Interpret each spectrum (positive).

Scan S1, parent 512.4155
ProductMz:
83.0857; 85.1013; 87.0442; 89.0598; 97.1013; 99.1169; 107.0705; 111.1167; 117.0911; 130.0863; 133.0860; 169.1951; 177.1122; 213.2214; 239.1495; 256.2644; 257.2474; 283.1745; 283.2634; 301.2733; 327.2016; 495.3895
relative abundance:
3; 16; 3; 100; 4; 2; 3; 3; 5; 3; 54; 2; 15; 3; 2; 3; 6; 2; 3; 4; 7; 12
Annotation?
Likely Dodecylheptaglycol, CCCCCCCCCCCCOCCOCCOCCOCCOCCOCCOCCO or a close isomer (C26H54O8, [M+NH4]+). Likely class: Organooxygen compounds. Estimated probability 0.70. Observed at 10.9 min.
Peak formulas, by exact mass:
495.3895 C26H55O8+
327.2016 C14H31O8+
257.2474 C16H33O2+
177.1122 C8H17O4+
133.0860 C6H13O3+
117.0911 C6H13O2+
89.0598 C4H9O2+
85.1013 C6H13+
Possible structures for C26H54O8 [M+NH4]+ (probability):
70% Dodecylheptaglycol, CCCCCCCCCCCCOCCOCCOCCOCCOCCOCCOCCO
30% not listed

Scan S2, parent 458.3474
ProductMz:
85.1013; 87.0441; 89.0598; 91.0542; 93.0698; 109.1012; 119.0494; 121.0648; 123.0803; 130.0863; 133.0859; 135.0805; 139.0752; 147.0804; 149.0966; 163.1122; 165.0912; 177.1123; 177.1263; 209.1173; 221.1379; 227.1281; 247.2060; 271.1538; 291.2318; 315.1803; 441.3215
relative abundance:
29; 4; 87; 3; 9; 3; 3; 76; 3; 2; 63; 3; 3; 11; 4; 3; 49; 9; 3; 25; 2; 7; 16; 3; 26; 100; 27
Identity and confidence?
[M+NH4]+ of C25H44O6; a weak lead is CCCCCCCCCc1ccc(OCCOCCOCCOCCOCCO)cc1 or something close to it. Estimated probability 0.51. Observed at 10.7 min.
Peak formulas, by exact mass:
441.3215 C25H45O6+
315.1803 C16H27O6+
247.2060 C17H27O+
227.1281 C12H19O4+
209.1173 C12H17O3+
165.0912 C10H13O2+
147.0804 C10H11O+
121.0648 C8H9O+
93.0698 C7H9+
85.1013 C6H13+
Possible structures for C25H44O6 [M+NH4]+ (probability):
28% CCCCCCC(C)(C)c1ccc(OCCOCCOCCOCCOCCO)cc1
14% CCCCCCCCCc1ccc(OCCOCCOCCOCCOCCO)cc1
58% not listed

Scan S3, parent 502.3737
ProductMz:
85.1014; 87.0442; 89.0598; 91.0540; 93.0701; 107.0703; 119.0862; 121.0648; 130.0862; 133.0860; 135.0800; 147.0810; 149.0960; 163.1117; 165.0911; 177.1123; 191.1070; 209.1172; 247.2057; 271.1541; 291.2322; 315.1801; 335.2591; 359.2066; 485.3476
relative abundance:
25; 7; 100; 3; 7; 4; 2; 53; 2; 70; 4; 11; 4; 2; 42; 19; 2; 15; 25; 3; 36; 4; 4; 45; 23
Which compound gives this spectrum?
[M+NH4]+ of C27H48O7; a weak lead is CCCCCCCCCc1ccc(OCCOCCOCCOCCOCCOCCO)cc1 or something close to it. Likely class: Benzene and substituted derivatives. Estimated probability 0.51. Observed at 10.7 min.
Peak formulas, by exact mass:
485.3476 C27H49O7+
359.2066 C18H31O7+
315.1801 C16H27O6+
247.2057 C17H27O+
209.1172 C12H17O3+
165.0911 C10H13O2+
147.0810 C10H11O+
121.0648 C8H9O+
93.0701 C7H9+
87.0442 C4H7O2+
85.1014 C6H13+
Possible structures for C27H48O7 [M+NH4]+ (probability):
21% CCCCCCC(C)(C)c1ccc(OCCOCCOCCOCCOCCOCCO)cc1
14% CCCCCCCCCc1ccc(OCCOCCOCCOCCOCCOCCO)cc1
65% not listed

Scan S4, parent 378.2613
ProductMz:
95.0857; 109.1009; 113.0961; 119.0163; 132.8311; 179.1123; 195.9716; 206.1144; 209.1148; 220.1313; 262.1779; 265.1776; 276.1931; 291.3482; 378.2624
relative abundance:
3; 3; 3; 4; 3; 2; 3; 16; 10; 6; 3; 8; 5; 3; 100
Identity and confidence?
Tentative composition C20H37NNaO4+. Estimated probability 0.54. Observed at 10.8 min.
Peak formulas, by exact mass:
378.2624 C20H37NNaO4+ precursor
276.1931 C15H27NNaO2+
265.1776 C14H26NaO3+
262.1779 C14H25NNaO2+
220.1313 C11H19NNaO2+
209.1148 C10H18NaO3+
206.1144 C10H17NNaO2+
113.0961 C7H13O+
109.1009 C8H13+
95.0857 C7H11+

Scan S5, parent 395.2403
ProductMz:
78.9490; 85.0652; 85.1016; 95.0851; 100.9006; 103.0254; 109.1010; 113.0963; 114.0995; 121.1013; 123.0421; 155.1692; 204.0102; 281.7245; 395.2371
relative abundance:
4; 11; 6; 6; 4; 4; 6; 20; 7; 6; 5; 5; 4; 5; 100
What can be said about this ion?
By mass alone: 121.1013 C9H13+, 113.0963 C7H13O+, 109.1010 C8H13+, 85.1016 C6H13+, 85.0652 C5H9O+. No confident formula. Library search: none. Observed at 10.8 min.

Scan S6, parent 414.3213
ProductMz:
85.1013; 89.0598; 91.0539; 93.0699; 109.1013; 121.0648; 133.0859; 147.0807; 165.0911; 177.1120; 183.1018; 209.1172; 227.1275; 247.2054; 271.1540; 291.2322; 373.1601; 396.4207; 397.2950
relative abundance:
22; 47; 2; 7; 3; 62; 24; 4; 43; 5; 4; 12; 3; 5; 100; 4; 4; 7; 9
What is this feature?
Ion C23H44NO5+, likely [M+NH4]+ of C23H40O5; structure open. Estimated probability 1.00. Observed at 10.7 min.
Peak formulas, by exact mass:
397.2950 C23H41O5+
271.1540 C14H23O5+
209.1172 C12H17O3+
165.0911 C10H13O2+
121.0648 C8H9O+
93.0699 C7H9+
85.1013 C6H13+
Possible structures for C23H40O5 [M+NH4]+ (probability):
30% CCCCCCC(C)(C)c1ccc(OCCOCCOCCOCCO)cc1
70% not listed

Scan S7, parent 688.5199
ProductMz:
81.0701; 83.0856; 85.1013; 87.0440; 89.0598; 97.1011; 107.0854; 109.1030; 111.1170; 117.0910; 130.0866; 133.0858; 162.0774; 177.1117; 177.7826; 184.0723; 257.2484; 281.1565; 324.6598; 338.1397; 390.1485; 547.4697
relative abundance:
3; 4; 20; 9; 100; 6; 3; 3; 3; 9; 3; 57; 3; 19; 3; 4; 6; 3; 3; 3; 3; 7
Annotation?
[M+NH4]+ of C34H70O12; a weak lead is CCCCCCCCCCCCOCCOCCOCCOCCOCCOCCOCCOCCOCCOCCOCCO or something close to it. Likely class: Organooxygen compounds. Estimated probability 0.50. Observed at 10.8 min.
Peak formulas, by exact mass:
257.2484 C16H33O2+
177.1117 C8H17O4+
133.0858 C6H13O3+
117.0910 C6H13O2+
97.1011 C7H13+
89.0598 C4H9O2+
87.0440 C4H7O2+
85.1013 C6H13+
83.0856 C6H11+
Possible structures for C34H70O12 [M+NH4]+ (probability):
50% CCCCCCCCCCCCOCCOCCOCCOCCOCCOCCOCCOCCOCCOCCOCCO
50% not listed

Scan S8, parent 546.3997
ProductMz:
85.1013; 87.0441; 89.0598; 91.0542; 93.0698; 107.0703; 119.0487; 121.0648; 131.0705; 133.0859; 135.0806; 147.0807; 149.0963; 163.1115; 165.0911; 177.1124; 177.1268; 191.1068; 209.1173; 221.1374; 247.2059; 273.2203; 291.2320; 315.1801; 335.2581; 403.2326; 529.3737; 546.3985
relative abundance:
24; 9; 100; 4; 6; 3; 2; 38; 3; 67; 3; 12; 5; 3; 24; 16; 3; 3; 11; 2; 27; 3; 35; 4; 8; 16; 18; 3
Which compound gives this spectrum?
[M+NH4]+ of C29H52O8; a weak lead is CCCCCCCCCc1ccc(OCCOCCOCCOCCOCCOCCOCCO)cc1 or something close to it. Likely class: Benzene and substituted derivatives. Estimated probability 0.52. Observed at 10.7 min.
Peak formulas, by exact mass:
546.3985 C29H56NO8+ precursor
529.3737 C29H53O8+
403.2326 C20H35O8+
291.2320 C19H31O2+
247.2059 C17H27O+
209.1173 C12H17O3+
165.0911 C10H13O2+
149.0963 C10H13O+
147.0807 C10H11O+
121.0648 C8H9O+
93.0698 C7H9+
87.0441 C4H7O2+
85.1013 C6H13+
Possible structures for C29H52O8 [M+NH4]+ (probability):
22% CCCCCCCCCc1ccc(OCCOCCOCCOCCOCCOCCOCCO)cc1
18% CCCCCCC(C)(C)c1ccc(OCCOCCOCCOCCOCCOCCOCCO)cc1
60% not listed

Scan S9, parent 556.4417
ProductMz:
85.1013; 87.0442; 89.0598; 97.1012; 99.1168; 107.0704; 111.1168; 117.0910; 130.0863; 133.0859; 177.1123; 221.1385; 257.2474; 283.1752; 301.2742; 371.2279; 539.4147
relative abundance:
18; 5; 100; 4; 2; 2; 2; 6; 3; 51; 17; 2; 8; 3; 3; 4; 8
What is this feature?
[M+NH4]+ of C28H58O9; a weak lead is Octaethylene glycol monododecyl ether, CCCCCCCCCCCCOCCOCCOCCOCCOCCOCCOCCOCCO or something close to it. Likely class: Organooxygen compounds. Estimated probability 0.58. Observed at 10.9 min.
Peak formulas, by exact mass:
539.4147 C28H59O9+
257.2474 C16H33O2+
177.1123 C8H17O4+
133.0859 C6H13O3+
117.0910 C6H13O2+
97.1012 C7H13+
89.0598 C4H9O2+
87.0442 C4H7O2+
85.1013 C6H13+
Possible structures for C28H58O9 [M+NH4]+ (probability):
58% Octaethylene glycol monododecyl ether, CCCCCCCCCCCCOCCOCCOCCOCCOCCOCCOCCOCCO
42% not listed

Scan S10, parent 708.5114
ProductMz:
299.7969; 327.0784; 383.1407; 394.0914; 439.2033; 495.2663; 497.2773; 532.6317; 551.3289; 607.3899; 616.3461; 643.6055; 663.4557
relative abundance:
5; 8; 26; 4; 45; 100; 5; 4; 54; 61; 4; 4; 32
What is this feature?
Candidate ion formulas, none certain: C44H71NO4P+ (score 0.24, explains 79%). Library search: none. Observed at 10.9 min.

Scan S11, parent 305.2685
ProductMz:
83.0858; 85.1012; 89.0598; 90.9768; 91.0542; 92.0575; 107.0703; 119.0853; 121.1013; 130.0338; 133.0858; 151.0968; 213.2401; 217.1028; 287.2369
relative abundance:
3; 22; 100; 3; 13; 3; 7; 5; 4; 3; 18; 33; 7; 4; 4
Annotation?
[M+H]+ of C17H36O4; a weak lead is 2-[2-(2-undecoxyethoxy)ethoxy]ethanol, CCCCCCCCCCCOCCOCCOCCO or something close to it. Likely class: Organooxygen compounds. Estimated probability 0.70. Observed at 10.7 min.
Peak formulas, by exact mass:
151.0968 C6H15O4+
121.1013 C9H13+
119.0853 C9H11+
107.0703 C4H11O3+
91.0542 C7H7+
85.1012 C6H13+
Possible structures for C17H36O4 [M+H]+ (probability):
70% 2-[2-(2-undecoxyethoxy)ethoxy]ethanol, CCCCCCCCCCCOCCOCCOCCO
3% 2-[2-[2-(8-methyldecoxy)ethoxy]ethoxy]ethanol, CCC(C)CCCCCCCOCCOCCOCCO
27% not listed

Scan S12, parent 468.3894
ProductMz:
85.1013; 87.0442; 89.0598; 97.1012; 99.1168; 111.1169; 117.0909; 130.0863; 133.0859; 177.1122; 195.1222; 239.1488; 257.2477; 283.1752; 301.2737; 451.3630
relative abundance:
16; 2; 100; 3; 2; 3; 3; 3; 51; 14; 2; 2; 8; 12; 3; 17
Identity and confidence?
Ion C24H54NO7+, likely [M+NH4]+ of C24H50O7; structure open. Likely class: Organooxygen compounds. Estimated probability 0.82. Observed at 10.9 min.
Peak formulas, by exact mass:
451.3630 C24H51O7+
283.1752 C12H27O7+
257.2477 C16H33O2+
85.1013 C6H13+
Possible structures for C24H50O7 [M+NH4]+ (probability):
38% Hexaethylene glycol monododecyl ether, CCCCCCCCCCCCOCCOCCOCCOCCOCCOCCO
5% CCCCCCCCCCC(C)OCCOCCOCCOCCOCCOCCO (in silico)
57% not listed

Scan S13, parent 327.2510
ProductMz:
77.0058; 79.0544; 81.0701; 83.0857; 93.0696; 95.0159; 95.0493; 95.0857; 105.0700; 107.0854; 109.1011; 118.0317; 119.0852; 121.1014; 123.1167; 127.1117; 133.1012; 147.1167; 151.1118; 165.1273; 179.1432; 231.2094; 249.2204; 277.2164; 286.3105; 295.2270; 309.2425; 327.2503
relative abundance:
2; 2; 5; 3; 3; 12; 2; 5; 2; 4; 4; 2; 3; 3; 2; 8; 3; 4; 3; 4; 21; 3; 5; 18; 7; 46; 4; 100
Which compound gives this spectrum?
Composition C17H36NaO4+; not identified further. Another ion of the same compound would help confirm this. Observed at 10.7 min.

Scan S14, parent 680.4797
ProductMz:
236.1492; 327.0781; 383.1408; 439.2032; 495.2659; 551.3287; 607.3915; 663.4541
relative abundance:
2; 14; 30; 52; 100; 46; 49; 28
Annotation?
[M+NH4]+ of C42H63O4P, probably Tris(2,4-di-tert-butylphenyl)phosphate, CC(C)(C)c1ccc(OP(=O)(Oc2ccc(C(C)(C)C)cc2C(C)(C)C)Oc2ccc(C(C)(C)C)cc2C(C)(C)C)c(C(C)(C)C)c1. Likely class: Organic phosphoric acids and derivatives. Estimated probability 0.84. Observed at 10.8 min.
Peak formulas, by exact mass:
663.4541 C42H64O4P+
607.3915 C38H56O4P+
551.3287 C34H48O4P+
495.2659 C30H40O4P+
439.2032 C26H32O4P+
383.1408 C22H24O4P+
327.0781 C18H16O4P+
Possible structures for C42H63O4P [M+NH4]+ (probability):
84% Tris(2,4-di-tert-butylphenyl)phosphate, CC(C)(C)c1ccc(OP(=O)(Oc2ccc(C(C)(C)C)cc2C(C)(C)C)Oc2ccc(C(C)(C)C)cc2C(C)(C)C)c(C(C)(C)C)c1
16% not listed

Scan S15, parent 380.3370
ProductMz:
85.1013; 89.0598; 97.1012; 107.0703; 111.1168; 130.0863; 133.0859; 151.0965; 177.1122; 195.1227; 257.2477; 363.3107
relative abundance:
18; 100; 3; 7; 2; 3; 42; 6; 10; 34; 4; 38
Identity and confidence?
Likely 3,6,9,12-Tetraoxatetracosan-1-ol, CCCCCCCCCCCCOCCOCCOCCOCCO or a close isomer (C20H42O5, [M+NH4]+). Likely class: Organooxygen compounds. Estimated probability 0.83. Observed at 10.9 min.
Peak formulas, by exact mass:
363.3107 C20H43O5+
195.1227 C8H19O5+
151.0965 C6H15O4+
107.0703 C4H11O3+
85.1013 C6H13+
Possible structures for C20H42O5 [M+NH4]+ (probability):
83% 3,6,9,12-Tetraoxatetracosan-1-ol, CCCCCCCCCCCCOCCOCCOCCOCCO
6% 2-[2-[2-[2-(3-methylundecoxy)ethoxy]ethoxy]ethoxy]ethanol, CCCCCCCCC(C)CCOCCOCCOCCOCCO
11% not listed

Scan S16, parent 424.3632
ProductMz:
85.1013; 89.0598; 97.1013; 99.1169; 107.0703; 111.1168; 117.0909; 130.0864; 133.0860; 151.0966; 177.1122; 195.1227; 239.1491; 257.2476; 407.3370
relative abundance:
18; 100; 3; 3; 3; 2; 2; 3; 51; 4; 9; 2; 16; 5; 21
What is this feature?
Likely Laureth-5, CCCCCCCCCCCCOCCOCCOCCOCCOCCO or a close isomer (C22H46O6, [M+NH4]+). Likely class: Organooxygen compounds. Estimated probability 0.82. Observed at 10.9 min.
Peak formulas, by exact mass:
407.3370 C22H47O6+
239.1491 C10H23O6+
85.1013 C6H13+
Possible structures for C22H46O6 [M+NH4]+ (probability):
82% Laureth-5, CCCCCCCCCCCCOCCOCCOCCOCCOCCO
18% not listed

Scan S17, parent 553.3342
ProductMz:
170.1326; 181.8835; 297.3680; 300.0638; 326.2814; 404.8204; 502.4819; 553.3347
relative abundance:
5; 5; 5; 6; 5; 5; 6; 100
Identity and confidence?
Composition C28H50NaO9+; not identified further. Another ion of the same compound would help confirm this. Observed at 10.9 min.

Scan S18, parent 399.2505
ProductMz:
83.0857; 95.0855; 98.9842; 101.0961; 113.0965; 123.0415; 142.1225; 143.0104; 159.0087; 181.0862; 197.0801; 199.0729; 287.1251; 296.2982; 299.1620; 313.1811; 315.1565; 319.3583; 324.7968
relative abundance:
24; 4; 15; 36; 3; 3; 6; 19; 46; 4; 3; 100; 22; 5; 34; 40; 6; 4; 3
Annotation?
[M+H]+ of C18H39O7P, probably Tri(butoxyethyl)phosphate, CCCCOCCOP(=O)(OCCOCCCC)OCCOCCCC. Likely class: Organic phosphoric acids and derivatives. Estimated probability 0.90. Observed at 10.8 min.
Peak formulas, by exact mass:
315.1565 C12H28O7P+
299.1620 C12H28O6P+ (*OP(=O)(OCCOCCCC)OCCOCCCC)
287.1251 C10H24O7P+
199.0729 C6H16O5P+
143.0104 C2H8O5P+
101.0961 C6H13O+ (*CCOCCCC)
98.9842 H4O4P+
83.0857 C6H11+
Possible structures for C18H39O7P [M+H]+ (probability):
90% Tri(butoxyethyl)phosphate, CCCCOCCOP(=O)(OCCOCCCC)OCCOCCCC
10% not listed

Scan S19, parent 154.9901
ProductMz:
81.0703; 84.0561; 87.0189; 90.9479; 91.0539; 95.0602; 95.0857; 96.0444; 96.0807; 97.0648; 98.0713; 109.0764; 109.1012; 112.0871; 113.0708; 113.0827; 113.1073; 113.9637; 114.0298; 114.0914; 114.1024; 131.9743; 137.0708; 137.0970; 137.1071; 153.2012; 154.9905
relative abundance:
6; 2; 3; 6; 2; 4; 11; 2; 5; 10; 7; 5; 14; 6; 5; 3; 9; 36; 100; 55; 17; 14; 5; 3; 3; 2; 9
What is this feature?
No confident formula. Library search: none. Observed at 10.8 min.

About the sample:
Source given for the study: environmental samples
Acquired on: Q Exactive
Preparation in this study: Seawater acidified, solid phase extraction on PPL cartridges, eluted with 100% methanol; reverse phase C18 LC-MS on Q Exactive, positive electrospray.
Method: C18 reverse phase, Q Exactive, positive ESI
Extract: solid phase extraction (PPL), methanol
Material: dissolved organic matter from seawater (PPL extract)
Study: Lab ETNP 2017 and 2018
